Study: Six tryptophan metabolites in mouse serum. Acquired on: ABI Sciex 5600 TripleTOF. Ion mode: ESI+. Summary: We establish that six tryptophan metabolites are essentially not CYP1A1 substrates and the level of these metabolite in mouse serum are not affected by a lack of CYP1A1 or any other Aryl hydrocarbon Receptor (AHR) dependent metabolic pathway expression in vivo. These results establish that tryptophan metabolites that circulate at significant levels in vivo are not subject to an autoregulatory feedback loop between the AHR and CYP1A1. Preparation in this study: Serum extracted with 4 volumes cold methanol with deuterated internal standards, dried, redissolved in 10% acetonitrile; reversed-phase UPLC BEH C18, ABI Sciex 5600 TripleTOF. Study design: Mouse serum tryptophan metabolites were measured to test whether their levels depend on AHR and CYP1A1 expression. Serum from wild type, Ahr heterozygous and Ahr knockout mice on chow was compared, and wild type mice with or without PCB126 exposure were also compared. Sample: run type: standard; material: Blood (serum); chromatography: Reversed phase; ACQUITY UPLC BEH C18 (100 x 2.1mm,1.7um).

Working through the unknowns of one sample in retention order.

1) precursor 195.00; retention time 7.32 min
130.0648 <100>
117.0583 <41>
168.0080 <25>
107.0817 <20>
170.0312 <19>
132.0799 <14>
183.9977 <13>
No annotation.

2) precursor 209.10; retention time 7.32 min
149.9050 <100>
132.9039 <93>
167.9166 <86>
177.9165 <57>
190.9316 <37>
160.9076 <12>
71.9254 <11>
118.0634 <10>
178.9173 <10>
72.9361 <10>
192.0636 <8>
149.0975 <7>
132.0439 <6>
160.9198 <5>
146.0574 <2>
Reads as inorganic or metal-containing ion. The spectrum may be mixed.

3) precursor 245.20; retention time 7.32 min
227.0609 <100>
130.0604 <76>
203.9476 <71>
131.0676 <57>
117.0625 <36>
Reads as inorganic or metal-containing ion. A better scan would help confirm this.

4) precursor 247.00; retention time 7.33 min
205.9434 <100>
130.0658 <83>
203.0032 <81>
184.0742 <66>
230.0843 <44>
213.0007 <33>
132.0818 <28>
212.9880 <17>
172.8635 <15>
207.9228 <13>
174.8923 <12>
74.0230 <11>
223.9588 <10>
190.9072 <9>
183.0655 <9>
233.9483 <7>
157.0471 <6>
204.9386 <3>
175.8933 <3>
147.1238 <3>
Reads as inorganic or metal-containing ion. A better scan would help confirm this.

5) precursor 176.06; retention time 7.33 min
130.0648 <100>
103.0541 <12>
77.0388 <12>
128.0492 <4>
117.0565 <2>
Reads as inorganic or metal-containing ion. A better scan would help confirm this.

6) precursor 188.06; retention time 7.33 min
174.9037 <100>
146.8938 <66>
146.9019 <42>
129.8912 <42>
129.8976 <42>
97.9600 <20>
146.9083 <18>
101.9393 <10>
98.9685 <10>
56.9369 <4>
Reads as inorganic or metal-containing ion.

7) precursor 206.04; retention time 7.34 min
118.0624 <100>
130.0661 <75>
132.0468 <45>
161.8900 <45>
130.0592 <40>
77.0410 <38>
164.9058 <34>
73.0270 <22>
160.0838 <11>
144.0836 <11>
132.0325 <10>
Reads as inorganic or metal-containing ion. A better scan would help confirm this.

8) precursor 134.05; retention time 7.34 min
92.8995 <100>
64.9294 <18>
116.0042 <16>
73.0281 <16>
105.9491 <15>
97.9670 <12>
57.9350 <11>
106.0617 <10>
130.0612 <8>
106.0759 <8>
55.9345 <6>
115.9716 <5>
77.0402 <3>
Reads as inorganic or metal-containing ion. A better scan would help confirm this.
